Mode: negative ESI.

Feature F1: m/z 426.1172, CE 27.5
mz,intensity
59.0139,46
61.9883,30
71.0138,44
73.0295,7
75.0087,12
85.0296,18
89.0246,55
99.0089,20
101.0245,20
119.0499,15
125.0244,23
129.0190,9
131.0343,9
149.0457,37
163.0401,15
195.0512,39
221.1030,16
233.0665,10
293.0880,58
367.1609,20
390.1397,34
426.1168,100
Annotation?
Tentative composition C16H25ClNO10-. Confidence 0.61.

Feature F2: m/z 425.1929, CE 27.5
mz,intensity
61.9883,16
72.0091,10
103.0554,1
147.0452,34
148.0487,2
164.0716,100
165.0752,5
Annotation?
Tentative composition C20H29N2O8-. Confidence 0.70.

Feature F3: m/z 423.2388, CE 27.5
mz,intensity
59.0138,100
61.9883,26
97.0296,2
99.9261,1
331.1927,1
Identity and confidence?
Tentative composition C23H35O7-. Confidence 0.73.

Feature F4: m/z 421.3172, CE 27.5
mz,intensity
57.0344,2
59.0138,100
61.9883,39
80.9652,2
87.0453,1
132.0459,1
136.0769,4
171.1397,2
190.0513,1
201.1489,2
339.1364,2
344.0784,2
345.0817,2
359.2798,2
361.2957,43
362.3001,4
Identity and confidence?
Tentative composition C22H45O7-. Confidence 0.54.

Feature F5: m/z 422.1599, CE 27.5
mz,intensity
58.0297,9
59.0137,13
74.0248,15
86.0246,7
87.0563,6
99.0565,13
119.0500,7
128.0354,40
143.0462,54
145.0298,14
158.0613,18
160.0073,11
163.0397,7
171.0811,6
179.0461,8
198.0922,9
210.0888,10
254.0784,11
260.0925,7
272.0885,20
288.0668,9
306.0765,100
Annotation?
C16H28N3O8S-; most likely C16H29N3O8S as [M-H]-. No structure assigned. Confidence 0.89.

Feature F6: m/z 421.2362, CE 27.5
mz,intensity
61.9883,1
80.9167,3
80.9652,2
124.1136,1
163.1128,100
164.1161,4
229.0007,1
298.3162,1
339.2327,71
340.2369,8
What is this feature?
Formula: undetermined. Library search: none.

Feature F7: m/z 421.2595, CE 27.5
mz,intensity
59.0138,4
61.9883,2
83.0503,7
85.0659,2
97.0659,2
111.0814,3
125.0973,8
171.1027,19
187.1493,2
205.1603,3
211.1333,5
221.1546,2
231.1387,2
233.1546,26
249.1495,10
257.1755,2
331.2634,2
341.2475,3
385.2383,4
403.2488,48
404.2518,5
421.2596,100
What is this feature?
Ion formula C24H37O6-; adduct and structure open. Confidence 1.00.

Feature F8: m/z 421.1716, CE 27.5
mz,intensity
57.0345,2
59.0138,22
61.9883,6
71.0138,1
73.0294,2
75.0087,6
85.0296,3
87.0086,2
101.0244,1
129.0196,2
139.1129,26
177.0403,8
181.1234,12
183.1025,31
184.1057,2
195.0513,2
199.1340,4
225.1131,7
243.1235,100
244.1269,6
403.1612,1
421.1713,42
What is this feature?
C18H29O11-; most likely C18H30O11 as [M-H]-. No structure assigned.

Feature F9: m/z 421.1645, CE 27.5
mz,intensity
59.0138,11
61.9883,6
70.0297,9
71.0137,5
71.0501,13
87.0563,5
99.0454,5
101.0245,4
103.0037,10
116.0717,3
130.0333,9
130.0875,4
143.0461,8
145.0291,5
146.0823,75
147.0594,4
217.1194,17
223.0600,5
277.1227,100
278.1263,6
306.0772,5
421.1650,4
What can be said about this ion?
C17H29N2O8S-; most likely C17H30N2O8S as [M-H]-. No structure assigned. Confidence 0.91.
Chance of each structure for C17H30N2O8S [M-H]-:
- COC(=O)CC(SCCNC(=O)CCNC(=O)C(O)C(C)(C)CO)C(=O)OC, p=0.08
- CC(C)(CO)C(O)C(=O)NCCC(=O)NCCSC(=O)CC(O)CCC(=O)O, p=0.04
- none of these, p=0.88

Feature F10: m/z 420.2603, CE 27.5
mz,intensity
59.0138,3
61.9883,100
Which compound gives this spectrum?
Tentative composition C20H38NO8-. Confidence 0.54.

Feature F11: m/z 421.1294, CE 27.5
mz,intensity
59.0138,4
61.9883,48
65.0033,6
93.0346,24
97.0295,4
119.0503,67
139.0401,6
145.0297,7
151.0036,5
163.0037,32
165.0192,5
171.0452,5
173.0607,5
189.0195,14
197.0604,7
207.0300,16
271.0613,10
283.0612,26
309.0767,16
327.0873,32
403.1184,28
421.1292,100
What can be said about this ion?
Tentative composition C24H21O7-. Confidence 0.84.

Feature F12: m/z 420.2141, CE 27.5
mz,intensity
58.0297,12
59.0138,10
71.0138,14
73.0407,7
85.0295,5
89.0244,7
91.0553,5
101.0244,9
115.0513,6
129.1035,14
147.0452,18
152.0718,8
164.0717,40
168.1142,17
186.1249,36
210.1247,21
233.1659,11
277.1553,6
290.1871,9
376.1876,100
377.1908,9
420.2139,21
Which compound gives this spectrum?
C21H30N3O6-; most likely C21H31N3O6 as [M-H]-. No structure assigned. Confidence 0.99.
Chance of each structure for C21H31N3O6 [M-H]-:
- CC(=O)NC(C(=O)NC(CC(C)C)C(=O)NC(Cc1ccccc1)C(=O)O)C(C)O (in silico), p=0.11
- CCC(C)C(NC(=O)C(NC(C)=O)C(C)O)C(=O)NC(Cc1ccccc1)C(=O)O (in silico), p=0.05
- none of these, p=0.84

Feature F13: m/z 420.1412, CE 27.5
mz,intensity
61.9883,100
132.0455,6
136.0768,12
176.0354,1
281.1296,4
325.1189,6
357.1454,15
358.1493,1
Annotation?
Small ions: 136.0768 C8H10NO-, 132.0455 C8H6NO-. Formula: undetermined. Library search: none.

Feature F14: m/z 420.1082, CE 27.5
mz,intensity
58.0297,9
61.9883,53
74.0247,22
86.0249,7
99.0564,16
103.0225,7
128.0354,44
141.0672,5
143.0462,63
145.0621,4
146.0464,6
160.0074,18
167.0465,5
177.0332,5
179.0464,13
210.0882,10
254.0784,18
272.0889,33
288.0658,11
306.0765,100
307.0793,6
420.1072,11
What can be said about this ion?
Precursor loses C5H8O4 to 288.0658. Small ions: 143.0462 C5H7N2O3-, 128.0354 C5H6NO3-, 74.0247 C2H4NO2-. Commonly read as 74.0247 (glycinate), though other structures fit. Formula: undetermined. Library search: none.

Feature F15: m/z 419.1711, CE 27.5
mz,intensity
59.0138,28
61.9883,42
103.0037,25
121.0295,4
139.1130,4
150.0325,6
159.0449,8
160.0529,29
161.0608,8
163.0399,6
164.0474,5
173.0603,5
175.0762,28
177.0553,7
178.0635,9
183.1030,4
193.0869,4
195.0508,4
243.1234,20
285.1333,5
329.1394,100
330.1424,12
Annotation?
Small ions: 103.0037 C3H3O4-, 59.0138 C2H3O2-. Formula: undetermined. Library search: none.

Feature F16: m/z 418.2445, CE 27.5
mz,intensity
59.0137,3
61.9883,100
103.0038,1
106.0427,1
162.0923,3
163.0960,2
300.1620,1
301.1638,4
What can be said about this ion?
Tentative composition C20H36NO8-. Confidence 0.72.

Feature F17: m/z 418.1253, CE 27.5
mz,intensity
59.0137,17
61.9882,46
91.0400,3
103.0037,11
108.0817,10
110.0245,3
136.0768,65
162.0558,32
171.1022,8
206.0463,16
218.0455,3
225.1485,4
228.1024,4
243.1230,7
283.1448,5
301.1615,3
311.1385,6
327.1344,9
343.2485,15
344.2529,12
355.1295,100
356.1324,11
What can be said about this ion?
Small ions: 136.0768 C8H10NO-, 103.0037 C3H3O4-, 59.0137 C2H3O2-. Formula: undetermined. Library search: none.

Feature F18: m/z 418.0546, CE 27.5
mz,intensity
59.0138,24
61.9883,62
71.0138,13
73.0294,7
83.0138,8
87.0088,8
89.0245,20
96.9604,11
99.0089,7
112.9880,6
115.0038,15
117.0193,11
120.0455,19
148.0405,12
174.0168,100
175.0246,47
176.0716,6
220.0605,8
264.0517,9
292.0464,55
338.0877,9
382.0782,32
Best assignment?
Precursor loses HCl to 382.0782. Small ions: 120.0455 C7H6NO-, 89.0245 C3H5O3-, 59.0138 C2H3O2-. Commonly read as 89.0245 (lactate), though other structures fit. Formula: undetermined. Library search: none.

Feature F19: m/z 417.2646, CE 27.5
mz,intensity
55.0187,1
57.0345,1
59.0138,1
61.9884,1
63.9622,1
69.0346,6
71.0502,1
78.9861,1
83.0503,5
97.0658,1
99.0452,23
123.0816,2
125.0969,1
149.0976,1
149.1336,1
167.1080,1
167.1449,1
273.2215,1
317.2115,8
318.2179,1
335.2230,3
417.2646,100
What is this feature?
Tentative composition C25H37O5-. Confidence 0.69.

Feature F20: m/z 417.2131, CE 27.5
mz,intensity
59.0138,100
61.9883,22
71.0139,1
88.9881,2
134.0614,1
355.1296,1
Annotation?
Small ions: 59.0138 C2H3O2-. Ranked ion formulas (unconfirmed): C21H29N4O5- 0.10. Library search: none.

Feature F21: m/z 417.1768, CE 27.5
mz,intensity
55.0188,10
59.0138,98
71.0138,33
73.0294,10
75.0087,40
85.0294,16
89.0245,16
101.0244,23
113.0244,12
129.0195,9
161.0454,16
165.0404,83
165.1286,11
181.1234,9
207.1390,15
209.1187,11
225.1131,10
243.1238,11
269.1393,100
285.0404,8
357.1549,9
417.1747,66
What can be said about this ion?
Small ions: 75.0087 C2H3O3-, 71.0138 C3H3O2-, 59.0138 C2H3O2-. Formula: undetermined. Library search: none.

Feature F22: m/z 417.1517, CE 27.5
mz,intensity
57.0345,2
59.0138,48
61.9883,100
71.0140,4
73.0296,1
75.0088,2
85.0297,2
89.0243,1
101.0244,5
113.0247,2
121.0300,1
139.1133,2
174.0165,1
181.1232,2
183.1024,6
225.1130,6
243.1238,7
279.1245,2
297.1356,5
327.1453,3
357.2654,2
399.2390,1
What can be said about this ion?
Small ions: 101.0244 C4H5O3-, 59.0138 C2H3O2-. Formula: undetermined. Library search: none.

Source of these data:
Source given for the study: Sedum alfredii
Mass spectrometer: Q Exactive
Project: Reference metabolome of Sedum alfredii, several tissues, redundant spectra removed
